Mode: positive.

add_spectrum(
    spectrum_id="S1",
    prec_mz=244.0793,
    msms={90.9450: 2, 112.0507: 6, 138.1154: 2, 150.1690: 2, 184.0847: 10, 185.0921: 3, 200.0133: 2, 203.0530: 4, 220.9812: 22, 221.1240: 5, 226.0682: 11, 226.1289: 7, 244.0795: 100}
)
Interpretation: Ion formula probably C8H15NNaO6+. Another ion of the same compound would help confirm this. tR 141 s.

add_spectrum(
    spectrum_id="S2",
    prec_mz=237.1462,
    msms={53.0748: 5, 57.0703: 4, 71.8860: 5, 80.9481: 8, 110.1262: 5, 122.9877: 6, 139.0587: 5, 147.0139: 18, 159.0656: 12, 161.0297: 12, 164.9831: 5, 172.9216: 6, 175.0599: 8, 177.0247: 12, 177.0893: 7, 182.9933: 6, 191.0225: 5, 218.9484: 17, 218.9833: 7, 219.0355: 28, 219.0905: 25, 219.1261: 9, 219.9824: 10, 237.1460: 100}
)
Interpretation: Ion formula probably C12H22NaO3+. Another ion of the same compound would help confirm this. tR 142 s.

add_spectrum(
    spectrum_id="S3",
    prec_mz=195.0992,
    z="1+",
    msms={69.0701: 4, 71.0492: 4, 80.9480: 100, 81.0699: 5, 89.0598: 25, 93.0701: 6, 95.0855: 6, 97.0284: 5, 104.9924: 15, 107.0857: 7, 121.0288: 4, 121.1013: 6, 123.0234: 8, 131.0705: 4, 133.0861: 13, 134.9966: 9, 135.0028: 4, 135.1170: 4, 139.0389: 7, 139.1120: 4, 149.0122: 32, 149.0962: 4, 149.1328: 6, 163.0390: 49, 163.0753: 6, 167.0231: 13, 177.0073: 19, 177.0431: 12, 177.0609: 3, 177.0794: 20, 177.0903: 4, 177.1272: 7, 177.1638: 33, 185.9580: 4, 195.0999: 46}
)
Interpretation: Composition C9H16NaO3+; not identified further. Another ion of the same compound would help confirm this. Some main peaks are unassigned, so the spectrum may be mixed. tR 142 s.

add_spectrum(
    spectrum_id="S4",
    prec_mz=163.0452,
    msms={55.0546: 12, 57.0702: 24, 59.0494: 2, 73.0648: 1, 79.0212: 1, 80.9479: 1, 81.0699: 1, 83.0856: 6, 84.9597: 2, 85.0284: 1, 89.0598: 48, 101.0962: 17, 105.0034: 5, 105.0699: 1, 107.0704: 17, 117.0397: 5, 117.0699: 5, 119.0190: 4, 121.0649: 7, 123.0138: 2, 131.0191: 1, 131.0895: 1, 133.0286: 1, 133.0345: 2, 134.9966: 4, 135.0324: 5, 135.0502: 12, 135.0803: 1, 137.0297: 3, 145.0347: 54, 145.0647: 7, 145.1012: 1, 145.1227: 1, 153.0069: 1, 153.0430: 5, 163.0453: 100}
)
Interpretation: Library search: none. No formula scored well. Precursor loses H2O to 145.0347, CO to 135.0502. Small ions: 117.0699 C9H9+. tR 142 s.

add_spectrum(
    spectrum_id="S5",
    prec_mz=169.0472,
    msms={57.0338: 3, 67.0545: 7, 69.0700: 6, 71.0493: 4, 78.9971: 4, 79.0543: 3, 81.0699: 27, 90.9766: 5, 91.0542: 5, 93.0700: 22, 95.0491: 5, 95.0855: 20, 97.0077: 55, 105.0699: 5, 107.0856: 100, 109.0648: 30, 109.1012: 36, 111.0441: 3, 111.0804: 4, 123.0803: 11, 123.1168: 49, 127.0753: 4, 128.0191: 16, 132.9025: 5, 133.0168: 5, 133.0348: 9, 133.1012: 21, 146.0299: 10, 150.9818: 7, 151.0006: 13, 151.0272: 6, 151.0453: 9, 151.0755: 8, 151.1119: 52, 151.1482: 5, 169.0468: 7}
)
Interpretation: Ion formula probably C6H10NaO4+. This scan alone may not settle the call. Some main peaks are unassigned, so the spectrum may be mixed. tR 143 s.

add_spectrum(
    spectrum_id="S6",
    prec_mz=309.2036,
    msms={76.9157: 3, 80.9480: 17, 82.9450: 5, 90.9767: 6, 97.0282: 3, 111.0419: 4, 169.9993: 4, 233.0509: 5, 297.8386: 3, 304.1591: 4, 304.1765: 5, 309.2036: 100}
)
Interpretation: Ion formula probably C16H30NaO4+. Another ion of the same compound would help confirm this. tR 143 s.

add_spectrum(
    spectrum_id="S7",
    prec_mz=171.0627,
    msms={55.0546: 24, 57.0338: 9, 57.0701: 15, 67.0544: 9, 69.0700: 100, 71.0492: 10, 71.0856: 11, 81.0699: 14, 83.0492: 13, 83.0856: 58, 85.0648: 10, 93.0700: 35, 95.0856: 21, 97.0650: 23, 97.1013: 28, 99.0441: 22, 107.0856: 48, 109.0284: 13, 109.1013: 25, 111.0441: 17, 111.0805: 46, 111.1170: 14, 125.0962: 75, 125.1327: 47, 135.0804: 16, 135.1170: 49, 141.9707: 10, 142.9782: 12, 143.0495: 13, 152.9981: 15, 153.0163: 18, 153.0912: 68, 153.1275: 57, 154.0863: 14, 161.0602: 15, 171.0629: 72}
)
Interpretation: Assigned ions: 97.0650 C6H9O+, 69.0700 C5H9+, 55.0546 C4H7+. Ion C6H12NaO4+, likely [M+Na]+ of C6H12O4; structure open. tR 144 s.

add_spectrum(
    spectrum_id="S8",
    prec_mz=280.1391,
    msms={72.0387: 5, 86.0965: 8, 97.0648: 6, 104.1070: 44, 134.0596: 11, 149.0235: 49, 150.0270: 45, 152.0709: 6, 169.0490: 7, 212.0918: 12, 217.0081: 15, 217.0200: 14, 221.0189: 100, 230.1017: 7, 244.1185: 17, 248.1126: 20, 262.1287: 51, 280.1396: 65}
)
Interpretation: Main product ions: 262.1287 C11H20NO6+, 248.1126 C10H18NO6+, 244.1185 C11H18NO5+, 212.0918 C10H14NO4+, 149.0235 C8H5O3+, 104.1070 C5H14NO+. Ion C11H22NO7+, likely [M+H]+ of C11H21NO7; structure open. tR 144 s.

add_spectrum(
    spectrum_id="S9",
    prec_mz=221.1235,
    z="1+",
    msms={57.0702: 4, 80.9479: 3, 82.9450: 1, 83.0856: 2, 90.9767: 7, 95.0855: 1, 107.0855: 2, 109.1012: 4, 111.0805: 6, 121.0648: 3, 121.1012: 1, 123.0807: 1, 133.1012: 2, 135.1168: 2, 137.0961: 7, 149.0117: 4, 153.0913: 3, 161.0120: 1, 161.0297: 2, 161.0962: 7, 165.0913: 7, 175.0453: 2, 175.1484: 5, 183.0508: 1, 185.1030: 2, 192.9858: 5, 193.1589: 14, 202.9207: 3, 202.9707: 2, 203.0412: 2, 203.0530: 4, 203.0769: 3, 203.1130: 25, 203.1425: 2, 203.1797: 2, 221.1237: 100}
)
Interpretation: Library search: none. No formula scored well. Precursor loses H2O to 203.1130. tR 145 s.

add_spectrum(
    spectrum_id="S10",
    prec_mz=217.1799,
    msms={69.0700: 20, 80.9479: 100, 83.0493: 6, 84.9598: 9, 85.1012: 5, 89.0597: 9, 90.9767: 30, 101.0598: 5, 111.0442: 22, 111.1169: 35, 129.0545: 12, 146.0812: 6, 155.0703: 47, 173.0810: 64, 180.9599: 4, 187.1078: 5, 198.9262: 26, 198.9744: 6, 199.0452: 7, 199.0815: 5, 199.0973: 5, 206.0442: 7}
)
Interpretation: Ion formula probably C12H25O3+. tR 146 s.

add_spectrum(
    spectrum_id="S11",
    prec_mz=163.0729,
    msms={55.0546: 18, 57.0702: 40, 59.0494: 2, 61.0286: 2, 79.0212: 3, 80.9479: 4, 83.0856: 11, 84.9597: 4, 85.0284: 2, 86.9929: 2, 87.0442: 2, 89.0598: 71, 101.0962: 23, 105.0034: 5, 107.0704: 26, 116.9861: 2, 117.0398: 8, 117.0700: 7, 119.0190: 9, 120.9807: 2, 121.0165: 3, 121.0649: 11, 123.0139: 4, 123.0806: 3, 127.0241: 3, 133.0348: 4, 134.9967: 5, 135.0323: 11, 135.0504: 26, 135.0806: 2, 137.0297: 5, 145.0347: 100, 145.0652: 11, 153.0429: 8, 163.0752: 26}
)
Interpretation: Assigned ions: 145.0652 C10H9O+, 121.0649 C8H9O+, 55.0546 C4H7+. Ion formula probably C10H11O2+. tR 147 s.

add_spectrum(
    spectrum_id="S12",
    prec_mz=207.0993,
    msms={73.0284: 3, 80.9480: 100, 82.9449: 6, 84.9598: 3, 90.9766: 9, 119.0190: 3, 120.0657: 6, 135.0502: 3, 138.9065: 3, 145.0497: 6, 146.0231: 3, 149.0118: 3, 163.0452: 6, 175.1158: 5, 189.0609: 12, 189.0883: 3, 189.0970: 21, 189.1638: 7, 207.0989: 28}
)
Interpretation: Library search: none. No formula scored well. Small ions: 145.0497 C6H9O4+, 120.0657 C4H10NO3+. tR 148 s.

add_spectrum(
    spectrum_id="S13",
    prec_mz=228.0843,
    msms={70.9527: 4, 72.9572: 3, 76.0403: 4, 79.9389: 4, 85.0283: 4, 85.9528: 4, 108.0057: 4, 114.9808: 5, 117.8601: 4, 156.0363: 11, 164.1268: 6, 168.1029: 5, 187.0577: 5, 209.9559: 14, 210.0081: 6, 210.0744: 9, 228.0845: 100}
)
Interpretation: Ion formula probably C8H15NNaO5+. This spectrum alone may not be enough to confirm it. tR 148 s.

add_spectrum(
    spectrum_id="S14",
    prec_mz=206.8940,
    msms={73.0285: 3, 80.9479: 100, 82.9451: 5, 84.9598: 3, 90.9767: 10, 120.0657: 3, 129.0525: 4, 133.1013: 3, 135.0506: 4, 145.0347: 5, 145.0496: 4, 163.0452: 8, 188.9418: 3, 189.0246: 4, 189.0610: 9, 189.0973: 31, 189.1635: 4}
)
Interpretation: Probably not a sample metabolite as such: salt cluster ion, CHO2Cl2Na4+. tR 148 s.

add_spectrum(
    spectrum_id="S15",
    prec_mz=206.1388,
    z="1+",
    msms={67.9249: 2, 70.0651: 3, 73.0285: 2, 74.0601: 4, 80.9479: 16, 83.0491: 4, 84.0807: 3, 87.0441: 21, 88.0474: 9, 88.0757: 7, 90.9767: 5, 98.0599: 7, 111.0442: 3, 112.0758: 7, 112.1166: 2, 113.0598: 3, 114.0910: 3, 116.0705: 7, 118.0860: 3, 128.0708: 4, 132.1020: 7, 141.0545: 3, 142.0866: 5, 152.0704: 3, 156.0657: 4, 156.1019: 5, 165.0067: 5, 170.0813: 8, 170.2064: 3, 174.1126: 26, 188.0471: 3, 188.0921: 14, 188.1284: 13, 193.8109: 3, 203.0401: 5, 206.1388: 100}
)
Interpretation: Ion C9H20NO4+, likely [M+H]+ of C9H19NO4; structure open. tR 148 s.

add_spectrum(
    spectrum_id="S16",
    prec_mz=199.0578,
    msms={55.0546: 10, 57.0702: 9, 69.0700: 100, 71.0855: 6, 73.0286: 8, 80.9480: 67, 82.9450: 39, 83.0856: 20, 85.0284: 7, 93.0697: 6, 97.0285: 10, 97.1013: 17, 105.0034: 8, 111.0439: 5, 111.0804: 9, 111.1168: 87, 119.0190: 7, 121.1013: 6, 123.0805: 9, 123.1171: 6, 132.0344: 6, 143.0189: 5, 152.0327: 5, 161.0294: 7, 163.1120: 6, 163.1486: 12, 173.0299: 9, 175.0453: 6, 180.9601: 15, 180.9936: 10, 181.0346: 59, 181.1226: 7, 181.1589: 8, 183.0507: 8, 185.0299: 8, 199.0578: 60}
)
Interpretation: Fragments: 97.0285 C5H5O2+, 85.0284 C4H5O2+, 73.0286 C3H5O2+, 69.0700 C5H9+, 57.0702 C4H9+, 55.0546 C4H7+. Ion formula probably C7H12NaO5+. tR 148 s.

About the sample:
Listed for the study as a whole: Synechococcus, environmental samples
MS platform: Q Exactive HF
Preparation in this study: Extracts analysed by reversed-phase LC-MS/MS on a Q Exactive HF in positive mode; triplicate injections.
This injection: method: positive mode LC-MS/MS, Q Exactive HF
Dataset: DOM Interlab-LCMS 2021 - Lab24
Keywords: InterLab Study, DOM
Repository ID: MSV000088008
